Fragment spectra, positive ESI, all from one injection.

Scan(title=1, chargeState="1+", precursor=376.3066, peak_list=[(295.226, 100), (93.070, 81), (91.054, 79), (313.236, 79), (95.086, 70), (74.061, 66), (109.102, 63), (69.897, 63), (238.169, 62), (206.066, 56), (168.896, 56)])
Best ion formula, uncertain: C20H42NO5+. A better scan would help confirm this. Eluted at 17.9 min.

Scan(title=2, chargeState="1+", precursor=447.3437, peak_list=[(384.276, 100, "C21H38NO5+ loss of C2H9NO"), (366.265, 91), (90.056, 61, "C3H8NO2+"), (106.051, 51, "C3H8NO3+"), (402.287, 40, "C21H40NO6+ loss of C2H7N"), (60.045, 28, "C2H6NO+"), (367.267, 25), (385.278, 21), (417.239, 21), (81.070, 11, "C6H9+"), (67.055, 9, "C5H7+"), (277.217, 8), (121.102, 8, "C9H13+"), (418.242, 7), (95.086, 7, "C7H11+"), (93.070, 7, "C7H9+"), (97.065, 6, "C6H9O+"), (384.230, 6), (403.292, 5), (69.071, 5, "C5H9+"), (123.081, 5, "C8H11O+"), (147.118, 5, "C11H15+"), (62.982, 5), (279.232, 5), (85.102, 4, "C6H13+"), (60.061, 4), (76.096, 4), (83.050, 4, "C5H7O+")])
C23H47N2O6+; most likely C23H43NO6 as [M+NH4]+. No structure assigned. Estimated probability 0.71. Eluted at 17.9 min.

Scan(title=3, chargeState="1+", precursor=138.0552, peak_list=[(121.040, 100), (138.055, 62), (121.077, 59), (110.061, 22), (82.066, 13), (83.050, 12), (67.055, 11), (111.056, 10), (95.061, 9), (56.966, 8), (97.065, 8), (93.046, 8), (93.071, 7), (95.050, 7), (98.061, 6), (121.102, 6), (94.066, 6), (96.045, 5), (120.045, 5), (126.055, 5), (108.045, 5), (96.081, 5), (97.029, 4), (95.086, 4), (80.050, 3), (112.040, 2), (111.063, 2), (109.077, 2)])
Best ion formula, uncertain: C7H8NO2+. Much of the strong signal is not assigned to this ion. Eluted at 17.8 min.

Scan(title=4, chargeState="1+", precursor=241.2166, peak_list=[(69.071, 100, "C5H9+ loss of C10H20O2"), (81.034, 96, "C5H5O+ loss of C10H24O"), (57.071, 71, "C4H9+ loss of C11H20O2"), (95.086, 64, "C7H11+ loss of C8H18O2"), (81.071, 63, "C6H9+ loss of C9H20O2"), (96.081, 52), (83.086, 50, "C6H11+ loss of C9H18O2"), (121.102, 50, "C9H13+ loss of C6H16O2"), (224.093, 49), (85.066, 45, "C5H9O+ loss of C10H20O"), (67.055, 44, "C5H7+ loss of C10H22O2"), (107.086, 43, "C8H11+ loss of C7H18O2"), (109.102, 42, "C8H13+ loss of C7H16O2"), (205.196, 40, "C15H25+ loss of 2 H2O"), (97.065, 39, "C6H9O+ loss of C9H20O"), (97.102, 38, "C7H13+ loss of C8H16O2"), (93.070, 33, "C7H9+ loss of C8H20O2"), (213.092, 33), (149.132, 32), (71.086, 29, "C5H11+ loss of C10H18O2"), (223.109, 29), (223.144, 28), (85.102, 28, "C6H13+ loss of C9H16O2"), (135.117, 28), (55.055, 27, "C4H7+ loss of C11H22O2"), (196.098, 26), (110.061, 26), (93.037, 25)])
A weak lead: FA 15:1, C15H28O2, [M+H]+. Estimated probability 0.52. Eluted at 17.8 min.

Scan(title=5, chargeState="1+", precursor=366.2646, peak_list=[(366.266, 100, "C21H36NO4+ (precursor)"), (90.056, 79, "C3H8NO2+"), (106.051, 57, "C3H8NO3+"), (60.045, 29, "C2H6NO+"), (277.217, 28), (95.086, 25, "C7H11+"), (81.071, 23, "C6H9+"), (93.071, 22, "C7H9+"), (121.102, 20, "C9H13+"), (69.071, 19, "C5H9+"), (107.086, 18, "C8H11+"), (67.055, 18, "C5H7+"), (348.257, 17), (320.259, 16, "C20H34NO2+ loss of CH2O2"), (79.055, 15, "C6H7+"), (91.055, 10, "C7H7+"), (109.102, 10, "C8H13+"), (59.050, 9, "C3H7O+"), (261.222, 9, "C18H29O+ loss of C3H7NO3"), (147.117, 9, "C11H15+"), (135.117, 9, "C10H15+"), (88.040, 9, "C3H6NO2+"), (105.070, 8, "C8H9+"), (119.087, 7, "C9H11+"), (151.112, 5, "C10H15O+"), (145.101, 4, "C11H13+"), (123.117, 4, "C9H15+"), (349.198, 3)])
C21H36NO4+; most likely C21H35NO4 as [M+H]+. No structure assigned. Estimated probability 0.89. Eluted at 17.9 min.

Scan(title=6, chargeState="1+", precursor=192.1385, peak_list=[(192.139, 100, "C12H18NO+ (precursor)"), (133.065, 75, "C9H9O+ loss of C3H9N"), (105.071, 52, "C8H9+ loss of C4H9NO"), (119.050, 47, "C8H7O+ loss of C4H11N"), (79.055, 46, "C6H7+ loss of C6H11NO"), (175.148, 27), (58.066, 18, "C3H8N+ loss of C9H10O"), (95.086, 15, "C7H11+ loss of C5H7NO"), (133.102, 15, "C10H13+ loss of C2H5NO"), (119.086, 13, "C9H11+ loss of C3H7NO"), (98.061, 13, "C5H8NO+ loss of C7H10"), (91.055, 13, "C7H7+ loss of C5H11NO"), (175.087, 12), (128.020, 11), (93.071, 11, "C7H9+ loss of C5H9NO"), (81.071, 10, "C6H9+ loss of C6H9NO"), (67.055, 10, "C5H7+ loss of C7H11NO"), (109.102, 9, "C8H13+ loss of C4H5NO"), (161.060, 9), (99.081, 9, "C6H11O+ loss of C6H7N"), (147.117, 8, "C11H15+ loss of CH3NO"), (86.061, 8, "C4H8NO+ loss of C8H10"), (107.086, 7, "C8H11+ loss of C4H7NO"), (108.045, 7, "C6H6NO+ loss of C6H12"), (71.086, 6, "C5H11+ loss of C7H7NO"), (134.068, 6), (107.960, 6), (146.030, 6)])
C12H18NO+; most likely C12H17NO as [M+H]+. No structure assigned. Estimated probability 0.82. Eluted at 17.7 min.

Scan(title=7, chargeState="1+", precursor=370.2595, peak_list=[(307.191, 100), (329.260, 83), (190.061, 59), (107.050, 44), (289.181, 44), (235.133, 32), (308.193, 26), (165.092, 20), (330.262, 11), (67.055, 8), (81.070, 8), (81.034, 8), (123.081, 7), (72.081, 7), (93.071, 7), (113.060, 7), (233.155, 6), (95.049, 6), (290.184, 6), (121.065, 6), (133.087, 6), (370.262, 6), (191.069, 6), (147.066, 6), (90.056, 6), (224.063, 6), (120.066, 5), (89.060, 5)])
Best ion formula, uncertain: C20H36NO5+. Eluted at 17.8 min.

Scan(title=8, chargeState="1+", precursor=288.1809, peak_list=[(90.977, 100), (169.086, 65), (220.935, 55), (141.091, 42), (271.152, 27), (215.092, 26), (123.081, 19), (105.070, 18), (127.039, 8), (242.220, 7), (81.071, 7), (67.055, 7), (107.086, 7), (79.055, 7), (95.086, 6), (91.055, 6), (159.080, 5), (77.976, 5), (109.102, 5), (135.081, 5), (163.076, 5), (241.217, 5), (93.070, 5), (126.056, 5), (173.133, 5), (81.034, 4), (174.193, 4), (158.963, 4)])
C14H26NO5+; most likely C14H22O5 as [M+NH4]+. No structure assigned. Eluted at 17.7 min.

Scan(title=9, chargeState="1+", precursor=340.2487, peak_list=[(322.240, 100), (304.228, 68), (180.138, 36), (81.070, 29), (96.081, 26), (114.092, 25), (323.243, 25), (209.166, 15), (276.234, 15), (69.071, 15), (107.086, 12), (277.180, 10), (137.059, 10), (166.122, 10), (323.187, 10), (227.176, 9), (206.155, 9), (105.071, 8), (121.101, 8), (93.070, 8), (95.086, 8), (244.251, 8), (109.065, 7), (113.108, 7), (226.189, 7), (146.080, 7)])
Mass differences fit H2O to 322.240, 2 H2O to 304.228, CH2O2 + H2O to 276.234. By mass alone: 121.101 C9H13+, 114.092 C6H12NO+, 113.108 C6H13N2+, 109.065 C7H9O+, 107.086 C8H11+, 105.071 C8H9+, 96.081 C6H10N+, 95.086 C7H11+, 93.070 C7H9+, 81.070 C6H9+, 69.071 C5H9+. Eluted at 17.7 min.

Scan(title=10, chargeState="1+", precursor=459.2955, peak_list=[(297.243, 100, "C18H33O3+ loss of C6H10O5"), (279.232, 91), (85.029, 70, "C4H5O2+"), (81.071, 54, "C6H9+"), (95.086, 33, "C7H11+"), (69.034, 25, "C4H5O+"), (67.055, 24, "C5H7+"), (298.247, 24), (69.071, 23, "C5H9+"), (93.071, 23, "C7H9+"), (280.236, 23), (97.029, 21, "C5H5O2+"), (121.102, 20, "C9H13+"), (261.223, 17, "C18H29O+ loss of C6H14O7"), (102.056, 15), (109.102, 14, "C8H13+"), (127.039, 13, "C6H7O3+"), (107.086, 13, "C8H11+"), (123.117, 11, "C9H15+"), (81.034, 10, "C5H5O+"), (459.299, 10, "C24H43O8+ (precursor)"), (139.112, 10, "C9H15O+"), (414.288, 9), (378.265, 7), (321.242, 7), (55.055, 6, "C4H7+"), (97.066, 6, "C6H9O+"), (71.050, 6, "C4H7O+")])
Best ion formula, uncertain: C24H43O8+. Estimated probability 0.90. Eluted at 17.8 min.

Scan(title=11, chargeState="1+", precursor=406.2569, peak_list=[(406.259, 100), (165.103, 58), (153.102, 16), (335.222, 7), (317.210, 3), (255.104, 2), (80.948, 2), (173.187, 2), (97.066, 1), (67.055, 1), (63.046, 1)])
The ion is C21H37NNaO5+. This ion alone may not settle the call. Eluted at 17.7 min.

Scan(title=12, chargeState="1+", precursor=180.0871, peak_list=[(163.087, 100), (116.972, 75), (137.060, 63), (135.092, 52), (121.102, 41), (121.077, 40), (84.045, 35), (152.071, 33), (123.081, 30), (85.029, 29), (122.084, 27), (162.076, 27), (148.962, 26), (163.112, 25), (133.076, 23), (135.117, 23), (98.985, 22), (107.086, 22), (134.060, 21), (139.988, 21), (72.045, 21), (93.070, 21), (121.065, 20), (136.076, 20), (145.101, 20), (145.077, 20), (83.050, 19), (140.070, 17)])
C6H14NO5+; most likely C6H13NO5 as [M+H]+. No structure assigned. Much of the strong signal is not assigned to this ion. Eluted at 17.9 min.

Scan(title=13, chargeState="1+", precursor=477.3067, peak_list=[(279.233, 100, "C18H31O2+ loss of C6H14O7"), (297.243, 71), (95.086, 43, "C7H11+"), (81.071, 41, "C6H9+"), (67.055, 22, "C5H7+"), (93.071, 16, "C7H9+"), (113.097, 10, "C7H13O+"), (298.246, 10), (121.101, 9, "C9H13+"), (71.086, 9, "C5H11+"), (280.237, 9), (85.102, 8, "C6H13+"), (99.081, 8, "C6H11O+"), (261.222, 8, "C18H29O+"), (69.071, 7, "C5H9+"), (137.133, 7, "C10H17+"), (133.102, 6, "C10H13+"), (107.086, 6, "C8H11+"), (97.102, 6, "C7H13+"), (139.111, 5), (109.102, 5, "C8H13+"), (287.702, 5), (145.101, 5, "C11H13+"), (57.071, 5, "C4H9+"), (123.117, 5, "C9H15+"), (380.168, 5), (202.894, 4), (203.909, 4)])
Best ion formula, uncertain: C24H45O9+. Class: Fatty Acyls. Estimated probability 0.82. Eluted at 17.8 min.

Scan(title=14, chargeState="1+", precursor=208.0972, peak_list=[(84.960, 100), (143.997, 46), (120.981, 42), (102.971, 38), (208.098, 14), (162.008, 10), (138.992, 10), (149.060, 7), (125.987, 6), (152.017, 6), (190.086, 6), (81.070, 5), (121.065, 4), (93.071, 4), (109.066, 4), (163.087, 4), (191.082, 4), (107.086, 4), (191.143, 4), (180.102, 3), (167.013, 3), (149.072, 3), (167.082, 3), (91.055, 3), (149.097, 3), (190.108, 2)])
Best ion formula, uncertain: C11H14NO3+. The call may need more than this one scan. Much of the strong signal is not assigned to this ion. Eluted at 17.8 min.

Scan(title=15, chargeState="1+", precursor=282.1705, peak_list=[(282.171, 100, "C15H24NO4+ (precursor)"), (114.962, 52), (89.060, 52), (60.045, 37, "C2H6NO+"), (236.165, 28, "C14H22NO2+ loss of CH2O2"), (133.086, 23), (81.071, 17, "C6H9+"), (171.024, 16), (93.071, 15, "C7H9+ loss of C8H15NO4"), (67.055, 15, "C5H7+"), (95.086, 13, "C7H11+ loss of C8H13NO4"), (109.102, 12, "C8H13+ loss of C7H11NO4"), (107.086, 11, "C8H11+ loss of C7H13NO4"), (254.176, 10, "C14H24NO3+ loss of CO"), (147.117, 9, "C11H15+ loss of C4H9NO4"), (149.133, 9, "C11H17+ loss of C4H7NO4"), (69.071, 7, "C5H9+"), (79.055, 7, "C6H7+"), (177.113, 7), (96.046, 7, "C5H6NO+ loss of C10H18O3"), (105.071, 4, "C8H9+ loss of C7H15NO4"), (57.034, 4, "C3H5O+"), (121.102, 4, "C9H13+ loss of C6H11NO4"), (91.055, 4, "C7H7+ loss of C8H17NO4"), (97.066, 4, "C6H9O+ loss of C9H15NO3"), (134.097, 4, "C9H12N+ loss of C6H12O4"), (57.071, 4, "C4H9+"), (159.117, 3, "C12H15+ loss of C3H9NO4")])
The ion is C15H24NO4+. Estimated probability 0.99. Eluted at 17.8 min.

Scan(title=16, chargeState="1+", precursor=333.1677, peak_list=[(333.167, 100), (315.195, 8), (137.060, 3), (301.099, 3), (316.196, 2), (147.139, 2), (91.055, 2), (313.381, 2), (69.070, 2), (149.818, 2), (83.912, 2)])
Best ion formula, uncertain: C17H26NaO5+. A better scan would help confirm this. Eluted at 17.7 min.

Scan(title=17, chargeState="1+", precursor=144.0659, peak_list=[(144.066, 100, "C6H10NO3+ (precursor)"), (121.967, 72), (98.061, 43, "C5H8NO+ loss of CH2O2"), (126.056, 24, "C6H8NO2+ loss of H2O"), (98.097, 16), (62.930, 14), (84.045, 13, "C4H6NO+ loss of C2H4O2"), (96.045, 11, "C5H6NO+ loss of CH4O2"), (70.066, 11, "C4H8N+ loss of C2H2O3"), (85.029, 11, "C4H5O2+ loss of C2H5NO"), (99.045, 7, "C5H7O2+ loss of CH3NO"), (97.029, 7, "C5H5O2+ loss of CH5NO"), (86.024, 6, "C3H4NO2+ loss of C3H6O"), (81.034, 5, "C5H5O+ loss of CH5NO2"), (99.064, 5), (80.050, 5, "C5H6N+ loss of CH2O2 + H2O"), (102.056, 4, "C4H8NO2+ loss of C2H2O"), (114.056, 4, "C5H8NO2+ loss of CH2O"), (69.034, 3, "C4H5O+ loss of C2H5NO2"), (58.030, 3, "C2H4NO+ loss of C4H6O2"), (60.045, 3, "C2H6NO+ loss of C4H4O2"), (72.045, 3), (109.029, 3), (127.039, 3), (103.956, 2), (68.050, 2), (85.065, 2), (55.055, 2)])
The ion is C6H10NO3+. Estimated probability 1.00. Eluted at 17.9 min.

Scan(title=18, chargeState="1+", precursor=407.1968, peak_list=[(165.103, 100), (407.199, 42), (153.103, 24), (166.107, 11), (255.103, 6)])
By mass alone: 165.103 C9H13N2O+, 153.103 C8H13N2O+. Eluted at 17.7 min.

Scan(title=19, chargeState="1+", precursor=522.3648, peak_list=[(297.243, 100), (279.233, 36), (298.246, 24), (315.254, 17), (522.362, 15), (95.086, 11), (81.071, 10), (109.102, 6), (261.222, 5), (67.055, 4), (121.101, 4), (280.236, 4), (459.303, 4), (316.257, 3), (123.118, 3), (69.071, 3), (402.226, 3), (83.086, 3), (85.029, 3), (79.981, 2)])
Formula candidates: C26H52NO9+ 0.77. Assuming C26H52NO9+: assigned ions: 315.254 C18H35O4+, 297.243 C18H33O3+, 279.233 C18H31O2+, 261.222 C18H29O+, 109.102 C8H13+, 95.086 C7H11+, 81.071 C6H9+, 67.055 C5H7+. Eluted at 17.8 min.

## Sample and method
Species: Cyrtopodium glutiniferum
MS platform: Q Exactive Plus
Preparation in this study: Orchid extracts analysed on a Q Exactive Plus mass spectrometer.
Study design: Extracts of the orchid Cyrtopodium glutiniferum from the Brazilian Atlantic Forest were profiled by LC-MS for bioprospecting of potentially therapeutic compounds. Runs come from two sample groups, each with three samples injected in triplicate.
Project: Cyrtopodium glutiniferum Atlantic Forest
